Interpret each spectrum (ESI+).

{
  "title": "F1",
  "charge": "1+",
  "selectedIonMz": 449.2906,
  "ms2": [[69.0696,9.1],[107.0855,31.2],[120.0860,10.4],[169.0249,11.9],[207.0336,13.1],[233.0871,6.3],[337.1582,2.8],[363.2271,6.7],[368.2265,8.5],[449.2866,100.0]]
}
Low-mass fragments fit 107.0855 C8H11+, 69.0696 C5H9+. No confident formula. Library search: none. Retention time: 192 s.

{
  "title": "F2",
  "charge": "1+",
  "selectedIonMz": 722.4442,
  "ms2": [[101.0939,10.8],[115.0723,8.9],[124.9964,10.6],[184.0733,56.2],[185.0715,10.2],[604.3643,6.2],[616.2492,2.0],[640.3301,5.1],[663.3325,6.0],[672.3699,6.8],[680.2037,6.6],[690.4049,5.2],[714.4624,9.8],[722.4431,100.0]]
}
Probably PS 33:5, C39H66NO10P, as [M+H-H2O]+. (p = 0.71). Retention time: 209 s.
Peak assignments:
722.4431 = C39H65NO9P+ (precursor)
184.0733 = C5H15NO4P+

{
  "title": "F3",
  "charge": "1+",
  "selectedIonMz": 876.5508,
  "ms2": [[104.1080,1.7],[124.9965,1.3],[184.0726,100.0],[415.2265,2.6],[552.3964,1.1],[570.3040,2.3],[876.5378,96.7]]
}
Tentative composition C48H79NO11P+. This scan alone may not settle the call. (p = 0.67). Retention time: 232 s.
Structure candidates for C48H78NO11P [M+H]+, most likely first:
0.13 CCC=CCC(O)C=CC=CC=CC(O)CC=CCC=CCCC(=O)OCC(COP(=O)([O-])OCC[N+](C)(C)C)OC(=O)CCCCCCCCc1oc(CCC)c(C)c1C
0.06 CCC=CCC(O)C=CC=CCC=CC=CC(O)C=CCCCC(=O)OC(COC(=O)CCCCCCCCc1oc(CCC)c(C)c1C)COP(=O)([O-])OCC[N+](C)(C)C
0.03 CCC=CCC(O)C=CC=CCC=CC=CC(O)C=CCCCC(=O)OCC(COP(=O)([O-])OCC[N+](C)(C)C)OC(=O)CCCCCCCCc1oc(CCC)c(C)c1C
0.78 other
Peak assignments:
876.5378 = C48H79NO11P+ (precursor)
184.0726 = C5H15NO4P+

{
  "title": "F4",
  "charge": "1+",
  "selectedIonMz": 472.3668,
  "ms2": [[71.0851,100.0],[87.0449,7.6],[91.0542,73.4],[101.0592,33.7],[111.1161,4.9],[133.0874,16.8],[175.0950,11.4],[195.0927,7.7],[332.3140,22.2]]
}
Tentative composition C26H50NO6+. (p = 0.73). Retention time: 217 s.
Peak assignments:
332.3140 = C19H42NO3+
111.1161 = C8H15+
101.0592 = C5H9O2+
91.0542 = C7H7+
87.0449 = C4H7O2+
71.0851 = C5H11+

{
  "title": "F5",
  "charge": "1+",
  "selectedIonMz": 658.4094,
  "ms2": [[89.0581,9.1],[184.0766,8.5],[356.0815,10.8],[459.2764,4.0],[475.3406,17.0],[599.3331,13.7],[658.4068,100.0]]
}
Tentative composition C32H62NNaO9P+. Another ion of the same compound would help confirm this. (p = 0.66). Retention time: 223 s.
Peak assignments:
658.4068 = C32H62NNaO9P+ (precursor)
599.3331 = C29H53NaO9P+ loss of C3H9N
459.2764 = C23H42NO6P+•
184.0766 = C12H10NO+

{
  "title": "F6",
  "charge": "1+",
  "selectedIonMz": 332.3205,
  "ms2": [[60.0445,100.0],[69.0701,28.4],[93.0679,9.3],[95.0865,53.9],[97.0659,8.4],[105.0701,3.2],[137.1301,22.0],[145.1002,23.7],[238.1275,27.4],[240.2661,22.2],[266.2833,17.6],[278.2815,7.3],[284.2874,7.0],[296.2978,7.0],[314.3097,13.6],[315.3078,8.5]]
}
Formula candidates: C19H42NO3+ 0.60. If C19H42NO3+: main product ions: 266.2833 C18H36N+, 95.0865 C7H11+, 69.0701 C5H9+, 60.0445 C2H6NO+. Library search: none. Retention time: 212 s.

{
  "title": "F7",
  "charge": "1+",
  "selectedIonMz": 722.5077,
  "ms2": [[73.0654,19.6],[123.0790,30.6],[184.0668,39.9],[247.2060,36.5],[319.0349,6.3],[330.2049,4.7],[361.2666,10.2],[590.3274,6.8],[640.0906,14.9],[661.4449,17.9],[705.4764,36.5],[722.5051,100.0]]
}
Tentative composition C37H72NO12+. This scan alone may not settle the call. Retention time: 195 s.

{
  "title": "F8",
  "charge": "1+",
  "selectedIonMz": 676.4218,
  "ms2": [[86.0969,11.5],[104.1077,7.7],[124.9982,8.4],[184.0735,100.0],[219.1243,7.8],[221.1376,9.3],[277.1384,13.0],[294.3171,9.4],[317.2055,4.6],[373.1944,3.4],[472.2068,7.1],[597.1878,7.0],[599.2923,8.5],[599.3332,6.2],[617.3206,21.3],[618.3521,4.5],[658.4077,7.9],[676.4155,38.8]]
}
Tentative composition C34H63NO10P+. Likely class: Glycerophospholipids. (p = 0.69). Retention time: 215 s.
Peak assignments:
676.4155 = C34H63NO10P+ (precursor)
658.4077 = C34H61NO9P+ loss of H2O
599.3332 = C31H52O9P+ loss of C3H11NO
294.3171 = C20H40N+
184.0735 = C5H15NO4P+
104.1077 = C5H14NO+
86.0969 = C5H12N+

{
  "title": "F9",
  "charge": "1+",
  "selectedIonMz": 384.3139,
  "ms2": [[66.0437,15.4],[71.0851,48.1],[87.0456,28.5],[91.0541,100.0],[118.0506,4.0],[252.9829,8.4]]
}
Tentative composition C22H42NO4+. This scan alone may not settle the call. (p = 0.79). Retention time: 228 s.
Structure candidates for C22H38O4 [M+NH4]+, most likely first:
0.11 C=C(C)C(=O)OCCCCCCCCCCCCCCOC(=O)C(=C)C
0.03 CCC(C)(C)C(=O)OCC(=O)OC(C)(C1CCCCC1)C1CCCCC1
0.86 other
Peak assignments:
118.0506 = C4H8NO3+
91.0541 = C7H7+
71.0851 = C5H11+

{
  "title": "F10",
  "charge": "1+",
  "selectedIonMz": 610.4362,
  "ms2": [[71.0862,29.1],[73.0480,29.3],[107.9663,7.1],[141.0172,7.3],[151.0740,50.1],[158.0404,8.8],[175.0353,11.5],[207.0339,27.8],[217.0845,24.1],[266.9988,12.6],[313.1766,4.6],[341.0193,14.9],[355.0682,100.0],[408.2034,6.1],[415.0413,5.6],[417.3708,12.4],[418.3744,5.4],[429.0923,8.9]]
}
Tentative composition C34H60NO8+. This scan alone may not settle the call. Much of the strong signal is not assigned to this ion. Retention time: 269 s.

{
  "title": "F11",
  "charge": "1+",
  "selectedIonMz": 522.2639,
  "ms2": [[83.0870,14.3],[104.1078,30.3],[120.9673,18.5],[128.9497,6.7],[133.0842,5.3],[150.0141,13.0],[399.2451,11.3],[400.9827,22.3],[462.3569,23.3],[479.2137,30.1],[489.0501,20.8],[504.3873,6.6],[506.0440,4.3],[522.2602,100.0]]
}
Tentative composition C25H42NNaO7P+. Another ion of the same compound would help confirm this. Retention time: 193 s.

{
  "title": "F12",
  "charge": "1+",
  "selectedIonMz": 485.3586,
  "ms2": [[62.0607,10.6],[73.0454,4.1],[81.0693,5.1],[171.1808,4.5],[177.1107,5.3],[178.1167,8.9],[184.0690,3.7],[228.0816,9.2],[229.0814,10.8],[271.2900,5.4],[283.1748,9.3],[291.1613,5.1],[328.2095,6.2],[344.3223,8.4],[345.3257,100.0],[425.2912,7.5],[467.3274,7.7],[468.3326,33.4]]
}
Low-mass fragments fit 81.0693 C6H9+, 62.0607 C2H8NO+. No confident formula. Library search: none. Retention time: 233 s.

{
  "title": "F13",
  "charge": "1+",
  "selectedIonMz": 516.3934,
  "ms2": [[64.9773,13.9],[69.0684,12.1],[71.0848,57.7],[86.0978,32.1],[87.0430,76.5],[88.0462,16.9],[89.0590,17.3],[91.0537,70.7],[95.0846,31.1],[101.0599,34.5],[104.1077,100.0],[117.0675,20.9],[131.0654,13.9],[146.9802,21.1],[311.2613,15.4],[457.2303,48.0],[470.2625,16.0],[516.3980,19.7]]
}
Low-mass fragments fit 104.1077 C5H14NO+, 91.0537 C7H7+, 89.0590 C4H9O2+, 87.0430 C4H7O2+, 71.0848 C5H11+. Commonly read as 104.1077 (choline), 91.0537 (benzyl or tropylium), 89.0590 (polyethylene glycol unit), though other structures fit. Formula candidates: C28H54NO7+ 0.42. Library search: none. Retention time: 210 s.

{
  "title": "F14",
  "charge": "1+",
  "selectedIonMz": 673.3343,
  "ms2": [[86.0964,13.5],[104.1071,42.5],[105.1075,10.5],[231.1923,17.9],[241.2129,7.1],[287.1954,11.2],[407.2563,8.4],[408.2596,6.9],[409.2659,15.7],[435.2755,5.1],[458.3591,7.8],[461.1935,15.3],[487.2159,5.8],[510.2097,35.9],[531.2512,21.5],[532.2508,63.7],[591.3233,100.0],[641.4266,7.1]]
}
Low-mass fragments fit 104.1071 C5H14NO+, 86.0964 C5H12N+. Commonly read as 104.1071 (choline), though other structures fit. No confident formula. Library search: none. Retention time: 200 s.

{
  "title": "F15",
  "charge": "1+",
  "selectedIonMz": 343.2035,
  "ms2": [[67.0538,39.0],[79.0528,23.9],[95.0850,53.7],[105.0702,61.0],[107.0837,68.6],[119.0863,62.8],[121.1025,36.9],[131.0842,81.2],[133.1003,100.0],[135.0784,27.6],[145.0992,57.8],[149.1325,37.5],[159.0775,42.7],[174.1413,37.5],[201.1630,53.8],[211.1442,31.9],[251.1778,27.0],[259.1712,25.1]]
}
Low-mass fragments fit 149.1325 C11H17+, 133.1003 C10H13+, 119.0863 C9H11+, 105.0702 C8H9+, 95.0850 C7H11+, 67.0538 C5H7+. No confident formula. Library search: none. Retention time: 287 s.

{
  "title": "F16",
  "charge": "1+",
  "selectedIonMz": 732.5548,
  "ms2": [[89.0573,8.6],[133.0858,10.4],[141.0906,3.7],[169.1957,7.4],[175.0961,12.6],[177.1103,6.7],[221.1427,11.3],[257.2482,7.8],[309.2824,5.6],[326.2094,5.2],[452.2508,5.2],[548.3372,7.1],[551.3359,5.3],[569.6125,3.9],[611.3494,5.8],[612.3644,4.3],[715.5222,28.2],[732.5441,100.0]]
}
[M+NH4]+ of C36H74O13; probably CCCCCCCCCCCCOCCOCCOCCOCCOCCOCCOCCOCCOCCOCCOCCOCCO or a near isomer. (p = 0.72). Retention time: 205 s.
Structure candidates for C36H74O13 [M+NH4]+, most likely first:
0.72 CCCCCCCCCCCCOCCOCCOCCOCCOCCOCCOCCOCCOCCOCCOCCOCCO
0.28 other
Peak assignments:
732.5441 = C36H78NO13+ (precursor)
715.5222 = C36H75O13+ loss of NH3
326.2094 = C21H28NO2+
257.2482 = C16H33O2+
175.0961 = C8H15O4+
169.1957 = C12H25+
141.0906 = C8H13O2+
133.0858 = C6H13O3+

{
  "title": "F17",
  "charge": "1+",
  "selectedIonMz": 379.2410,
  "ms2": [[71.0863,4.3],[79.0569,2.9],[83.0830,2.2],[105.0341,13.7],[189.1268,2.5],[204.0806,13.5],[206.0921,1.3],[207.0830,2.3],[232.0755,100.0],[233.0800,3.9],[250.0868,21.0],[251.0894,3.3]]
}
Octocrylene, CCCCC(CC)COC(=O)C(C#N)=C(c1ccccc1)c1ccccc1; C24H27NO2, [M+NH4]+. No standard was run. Much of the strong signal is not assigned to this ion. Retention time: 219 s.

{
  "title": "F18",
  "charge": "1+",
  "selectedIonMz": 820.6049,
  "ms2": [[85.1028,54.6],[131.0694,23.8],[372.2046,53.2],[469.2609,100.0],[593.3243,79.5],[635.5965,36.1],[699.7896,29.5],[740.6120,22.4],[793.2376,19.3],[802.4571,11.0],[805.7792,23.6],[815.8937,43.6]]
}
Tentative composition C40H86NO15+. This scan alone may not settle the call. Retention time: 199 s.

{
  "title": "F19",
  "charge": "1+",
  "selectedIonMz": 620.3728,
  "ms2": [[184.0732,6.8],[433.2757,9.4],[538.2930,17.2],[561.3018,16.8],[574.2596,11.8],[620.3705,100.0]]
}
Tentative composition C32H56NNaO7P+. Retention time: 232 s.

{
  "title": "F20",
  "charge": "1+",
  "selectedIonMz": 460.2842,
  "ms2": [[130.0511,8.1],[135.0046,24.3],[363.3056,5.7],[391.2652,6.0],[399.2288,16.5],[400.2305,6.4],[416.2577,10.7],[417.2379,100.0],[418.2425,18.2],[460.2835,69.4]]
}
Formula candidates: C21H44NNaO6P+ 0.27. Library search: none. Retention time: 236 s.

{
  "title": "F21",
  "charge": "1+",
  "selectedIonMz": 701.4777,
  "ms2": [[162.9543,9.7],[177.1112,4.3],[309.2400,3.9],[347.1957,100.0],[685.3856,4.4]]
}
Formula candidates: C36H71NaO9P+ 0.17. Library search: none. Retention time: 239 s.

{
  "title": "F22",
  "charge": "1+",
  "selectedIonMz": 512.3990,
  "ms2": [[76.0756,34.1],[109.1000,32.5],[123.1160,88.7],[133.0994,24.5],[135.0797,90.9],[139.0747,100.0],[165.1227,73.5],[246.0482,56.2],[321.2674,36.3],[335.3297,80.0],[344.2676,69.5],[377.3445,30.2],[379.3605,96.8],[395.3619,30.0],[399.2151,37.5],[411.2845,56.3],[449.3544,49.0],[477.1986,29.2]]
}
Low-mass fragments fit 165.1227 C6H17N2O3+, 123.1160 C9H15+, 76.0756 C3H10NO+. No confident formula. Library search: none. Retention time: 285 s.

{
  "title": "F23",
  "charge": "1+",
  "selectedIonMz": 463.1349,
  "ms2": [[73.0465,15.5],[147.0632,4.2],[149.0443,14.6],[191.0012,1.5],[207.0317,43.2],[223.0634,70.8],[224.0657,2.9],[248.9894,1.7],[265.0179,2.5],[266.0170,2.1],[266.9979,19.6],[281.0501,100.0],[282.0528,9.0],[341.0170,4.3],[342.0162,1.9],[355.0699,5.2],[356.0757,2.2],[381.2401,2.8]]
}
Reads as siloxane background ion. (p = 0.95). Retention time: 213 s.

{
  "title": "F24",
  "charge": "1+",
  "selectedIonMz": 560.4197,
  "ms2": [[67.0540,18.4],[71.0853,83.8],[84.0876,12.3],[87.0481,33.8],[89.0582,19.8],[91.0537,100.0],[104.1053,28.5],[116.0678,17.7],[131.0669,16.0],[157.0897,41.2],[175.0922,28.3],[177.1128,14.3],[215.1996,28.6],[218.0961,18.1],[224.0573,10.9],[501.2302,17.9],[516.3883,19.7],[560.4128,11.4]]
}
Low-mass fragments fit 91.0537 C7H7+, 71.0853 C5H11+, 67.0540 C5H7+. Commonly read as 91.0537 (benzyl or tropylium), though other structures fit. No confident formula. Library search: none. Retention time: 206 s.

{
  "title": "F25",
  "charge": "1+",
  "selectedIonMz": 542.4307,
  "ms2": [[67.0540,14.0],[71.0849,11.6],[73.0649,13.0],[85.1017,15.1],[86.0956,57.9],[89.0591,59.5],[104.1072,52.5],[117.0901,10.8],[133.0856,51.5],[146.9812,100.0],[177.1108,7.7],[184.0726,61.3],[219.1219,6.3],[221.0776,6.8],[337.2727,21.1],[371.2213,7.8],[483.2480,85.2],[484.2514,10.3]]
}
Low-mass fragments fit 104.1072 C5H14NO+, 89.0591 C4H9O2+, 86.0956 C5H12N+, 85.1017 C6H13+, 71.0849 C5H11+, 67.0540 C5H7+. Commonly read as 104.1072 (choline), 89.0591 (polyethylene glycol unit), though other structures fit. No confident formula. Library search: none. Retention time: 198 s.

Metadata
MS platform: 6560 Q-TOF LC/MS
Study design: Untargeted LC-HRMS lipidomics platform applied to zebrafish liver tissue.
Sample: run type: pooled QC
Title: Lipidomics of zebrafish liver tissues
Tags: lipidomics
